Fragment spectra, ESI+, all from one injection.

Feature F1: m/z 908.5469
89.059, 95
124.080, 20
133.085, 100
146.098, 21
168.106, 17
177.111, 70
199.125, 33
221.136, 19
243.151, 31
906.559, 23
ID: By mass alone: 89.059 C4H9O2+. Often a marker: 89.059 (polyethylene glycol unit); isomers are possible. No confident formula. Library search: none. Elutes at 259 s.

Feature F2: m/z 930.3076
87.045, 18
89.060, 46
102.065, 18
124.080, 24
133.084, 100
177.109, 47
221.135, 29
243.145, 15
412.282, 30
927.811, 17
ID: By mass alone: 102.065 C3H8N3O+, 89.060 C4H9O2+, 87.045 C4H7O2+. Often a marker: 89.060 (polyethylene glycol unit); isomers are possible. No confident formula. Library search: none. Elutes at 259 s.

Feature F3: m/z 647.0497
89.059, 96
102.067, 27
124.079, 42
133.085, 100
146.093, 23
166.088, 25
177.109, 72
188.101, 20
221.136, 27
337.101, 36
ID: By mass alone: 89.059 C4H9O2+. Often a marker: 89.059 (polyethylene glycol unit); isomers are possible. No confident formula. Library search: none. Elutes at 260 s.

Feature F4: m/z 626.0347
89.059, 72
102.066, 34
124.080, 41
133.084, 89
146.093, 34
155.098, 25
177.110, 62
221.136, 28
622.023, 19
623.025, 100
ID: By mass alone: 89.059 C4H9O2+. Often a marker: 89.059 (polyethylene glycol unit); isomers are possible. No confident formula. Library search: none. Elutes at 260 s.

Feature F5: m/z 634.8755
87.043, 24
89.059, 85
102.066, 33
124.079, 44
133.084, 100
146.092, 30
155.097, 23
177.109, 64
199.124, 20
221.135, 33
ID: By mass alone: 89.059 C4H9O2+, 87.043 C4H7O2+. Often a marker: 89.059 (polyethylene glycol unit); isomers are possible. No confident formula. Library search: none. Elutes at 260 s.

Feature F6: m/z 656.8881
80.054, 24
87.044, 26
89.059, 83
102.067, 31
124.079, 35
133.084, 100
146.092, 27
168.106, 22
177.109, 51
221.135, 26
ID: By mass alone: 146.092 C5H12N3O2+, 89.059 C4H9O2+, 87.044 C4H7O2+. Often a marker: 89.059 (polyethylene glycol unit); isomers are possible. No confident formula. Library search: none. Elutes at 262 s.

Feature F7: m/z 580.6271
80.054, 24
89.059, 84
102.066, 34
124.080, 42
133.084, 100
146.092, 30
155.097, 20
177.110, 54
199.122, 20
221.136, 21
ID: By mass alone: 89.059 C4H9O2+. Often a marker: 89.059 (polyethylene glycol unit); isomers are possible. No confident formula. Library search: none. Elutes at 262 s.

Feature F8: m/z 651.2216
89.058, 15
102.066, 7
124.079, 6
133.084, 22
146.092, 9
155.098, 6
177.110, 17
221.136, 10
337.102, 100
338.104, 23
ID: Likely Diethylene glycol dibenzoate, O=C(OCCOCCOC(=O)c1ccccc1)c1ccccc1 (C18H18O5, [2M+Na]+). This ion alone may not settle the call. Elutes at 262 s.

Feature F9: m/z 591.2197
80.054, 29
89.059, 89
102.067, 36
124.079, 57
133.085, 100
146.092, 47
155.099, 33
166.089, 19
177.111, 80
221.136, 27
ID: By mass alone: 89.059 C4H9O2+. Often a marker: 89.059 (polyethylene glycol unit); isomers are possible. No confident formula. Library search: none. Elutes at 264 s.

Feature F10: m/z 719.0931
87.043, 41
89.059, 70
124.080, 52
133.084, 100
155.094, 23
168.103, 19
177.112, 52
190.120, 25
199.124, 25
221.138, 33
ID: By mass alone: 89.059 C4H9O2+, 87.043 C4H7O2+. Often a marker: 89.059 (polyethylene glycol unit); isomers are possible. No confident formula. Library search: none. Elutes at 264 s.

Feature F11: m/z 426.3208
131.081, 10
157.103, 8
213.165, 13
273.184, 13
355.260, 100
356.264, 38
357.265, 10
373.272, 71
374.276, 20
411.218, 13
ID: The ion is C24H44NO5+. Elutes at 271 s.

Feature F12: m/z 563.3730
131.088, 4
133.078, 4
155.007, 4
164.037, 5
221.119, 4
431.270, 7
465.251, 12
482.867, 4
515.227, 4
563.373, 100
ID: Tentative composition C27H56NaO10+. This ion alone may not settle the call. Elutes at 271 s.

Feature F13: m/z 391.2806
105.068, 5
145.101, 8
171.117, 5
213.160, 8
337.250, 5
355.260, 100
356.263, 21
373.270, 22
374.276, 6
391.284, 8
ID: Tentative composition C22H40NaO4+. A better scan would help confirm this. Elutes at 272 s.
Peak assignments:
- 391.284 = C22H40NaO4+ precursor
- 373.270 = C22H38NaO3+ loss of H2O
- 171.117 = C13H15+
- 145.101 = C11H13+

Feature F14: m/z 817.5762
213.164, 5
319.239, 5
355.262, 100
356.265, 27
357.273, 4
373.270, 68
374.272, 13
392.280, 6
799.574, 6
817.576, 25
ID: Tentative composition C48H81O10+. Elutes at 272 s.

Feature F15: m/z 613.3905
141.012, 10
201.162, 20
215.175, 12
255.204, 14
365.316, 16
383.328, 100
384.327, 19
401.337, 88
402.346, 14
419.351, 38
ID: Tentative composition C33H57O10+. A better scan would help confirm this. Elutes at 273 s.

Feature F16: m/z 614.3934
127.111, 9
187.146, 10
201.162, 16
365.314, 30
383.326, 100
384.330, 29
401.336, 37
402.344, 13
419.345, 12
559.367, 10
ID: Tentative composition C33H57O10+. What was isolated is the M+1 isotope of that ion. Elutes at 276 s.

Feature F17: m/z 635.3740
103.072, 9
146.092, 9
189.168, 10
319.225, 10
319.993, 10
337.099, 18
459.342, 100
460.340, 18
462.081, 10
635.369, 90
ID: Losses from the precursor: C6H8O6 to 459.342. No confident formula. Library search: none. Elutes at 276 s.

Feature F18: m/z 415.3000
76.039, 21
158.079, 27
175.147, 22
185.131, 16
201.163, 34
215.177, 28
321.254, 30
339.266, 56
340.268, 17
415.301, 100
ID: The ion is C30H39O+. Possibly formed in the source. Elutes at 279 s.

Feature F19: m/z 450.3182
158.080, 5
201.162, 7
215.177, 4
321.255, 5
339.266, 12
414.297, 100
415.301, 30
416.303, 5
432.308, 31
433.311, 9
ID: The ion is C26H44NO5+. A better scan would help confirm this. Elutes at 283 s.
Peak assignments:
- 432.308 = C26H42NO4+ loss of H2O
- 414.297 = C26H40NO3+ loss of 2 H2O
- 339.266 = C24H35O+
- 158.080 = C7H12NO3+

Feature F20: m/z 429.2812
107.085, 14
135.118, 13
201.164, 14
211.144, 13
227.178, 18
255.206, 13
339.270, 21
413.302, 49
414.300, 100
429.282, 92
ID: By mass alone: 135.118 C10H15+. No confident formula. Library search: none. Elutes at 289 s.

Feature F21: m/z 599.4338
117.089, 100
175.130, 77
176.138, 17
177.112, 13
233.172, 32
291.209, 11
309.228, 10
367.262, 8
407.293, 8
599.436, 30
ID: Tentative composition C30H63O11+. Much of the strong signal is not assigned to this ion. Elutes at 291 s.

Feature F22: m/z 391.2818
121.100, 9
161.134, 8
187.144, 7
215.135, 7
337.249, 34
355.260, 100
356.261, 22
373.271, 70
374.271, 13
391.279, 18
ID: Tentative composition C24H39O4+. A better scan would help confirm this. Elutes at 293 s.

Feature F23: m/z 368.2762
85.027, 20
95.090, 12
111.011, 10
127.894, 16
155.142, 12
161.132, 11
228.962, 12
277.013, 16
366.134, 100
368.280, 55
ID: No confident formula. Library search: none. Elutes at 296 s.

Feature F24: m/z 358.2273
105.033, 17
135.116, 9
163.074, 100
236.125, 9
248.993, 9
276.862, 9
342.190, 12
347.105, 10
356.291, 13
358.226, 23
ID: Tentative composition C24H28N3+. A better scan would help confirm this. Much of the strong signal is not assigned to this ion. Elutes at 296 s.

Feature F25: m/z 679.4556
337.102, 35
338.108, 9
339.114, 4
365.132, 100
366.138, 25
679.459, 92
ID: Tentative composition C33H68NaO12+. This ion alone may not settle the call. Elutes at 307 s.

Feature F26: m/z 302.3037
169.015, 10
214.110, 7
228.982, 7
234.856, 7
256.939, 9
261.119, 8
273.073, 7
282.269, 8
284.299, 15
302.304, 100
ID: Tentative composition C18H40NO2+. A better scan would help confirm this. Elutes at 313 s.

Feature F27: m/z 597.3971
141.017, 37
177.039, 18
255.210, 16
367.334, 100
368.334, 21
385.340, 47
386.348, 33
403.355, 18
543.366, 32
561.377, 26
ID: Tentative composition C33H57O9+. A better scan would help confirm this. Elutes at 316 s.
Peak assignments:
- 561.377 = C33H53O7+ loss of 2 H2O
- 543.366 = C33H51O6+ loss of 3 H2O
- 403.355 = C27H47O2+
- 367.334 = C27H43+
- 255.210 = C19H27+
- 177.039 = C6H9O6+
- 141.017 = C6H5O4+

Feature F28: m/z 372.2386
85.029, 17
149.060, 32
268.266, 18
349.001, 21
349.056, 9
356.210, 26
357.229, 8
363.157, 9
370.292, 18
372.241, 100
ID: Tentative composition C19H34NO6+. This spectrum alone may not be enough to confirm it. Elutes at 318 s.

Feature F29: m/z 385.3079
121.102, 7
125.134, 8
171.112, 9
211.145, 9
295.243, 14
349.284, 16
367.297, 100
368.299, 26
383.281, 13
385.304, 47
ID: Tentative composition C26H41O2+. A better scan would help confirm this. Elutes at 320 s.
Peak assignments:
- 367.297 = C26H39O+ loss of H2O
- 295.243 = C22H31+ loss of C4H10O2
- 121.102 = C9H13+

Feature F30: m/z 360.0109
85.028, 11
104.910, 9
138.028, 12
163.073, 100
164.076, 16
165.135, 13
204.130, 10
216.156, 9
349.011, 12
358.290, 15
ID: [M+Na]+ of C13H11N3O4S2; probably tenoxicam, CN1C(C(=O)Nc2ccccn2)=C(O)c2sccc2S1(=O)=O or a near isomer. A better scan would help confirm this. Elutes at 321 s.
Structure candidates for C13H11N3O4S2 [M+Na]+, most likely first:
- tenoxicam, CN1C(C(=O)Nc2ccccn2)=C(O)c2sccc2S1(=O)=O 0.40
- sudoxicam, CN1C(C(=O)Nc2nccs2)=C(O)c2ccccc2S1(=O)=O 0.08
- not listed 0.52
Peak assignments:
- 138.028 = C3H5N3NaO2+
- 85.028 = C4H5O2+

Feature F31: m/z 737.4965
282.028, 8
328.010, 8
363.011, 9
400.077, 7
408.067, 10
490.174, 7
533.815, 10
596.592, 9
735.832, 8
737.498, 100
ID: Tentative composition C36H74NaO13+. This ion alone may not settle the call. Elutes at 322 s.

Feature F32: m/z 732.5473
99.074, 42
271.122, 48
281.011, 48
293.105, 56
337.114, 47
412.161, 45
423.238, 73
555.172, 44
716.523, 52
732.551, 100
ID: Tentative composition C36H78NO13+. A better scan would help confirm this. Much of the strong signal is not assigned to this ion. Elutes at 325 s.

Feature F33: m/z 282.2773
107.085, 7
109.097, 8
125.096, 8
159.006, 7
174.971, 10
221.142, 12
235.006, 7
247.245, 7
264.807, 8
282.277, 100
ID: Tentative composition C18H36NO+. A better scan would help confirm this. Elutes at 325 s.

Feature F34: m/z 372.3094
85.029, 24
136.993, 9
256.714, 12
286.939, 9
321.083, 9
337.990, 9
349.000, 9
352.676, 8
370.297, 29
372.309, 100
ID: The ion is C21H42NO4+. A better scan would help confirm this. Elutes at 334 s.

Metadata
Species: Homo sapiens
Mass spectrometer: impact
Study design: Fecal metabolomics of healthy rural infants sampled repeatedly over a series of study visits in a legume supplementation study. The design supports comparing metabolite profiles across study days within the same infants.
Extract: ethanol-water (9:1)
Material: feces
Clinical group: healthy
Time: day 0
Method: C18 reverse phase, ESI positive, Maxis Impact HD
Dataset: Malawi Legume Study
Keywords: Stool, metabolomics
Accession: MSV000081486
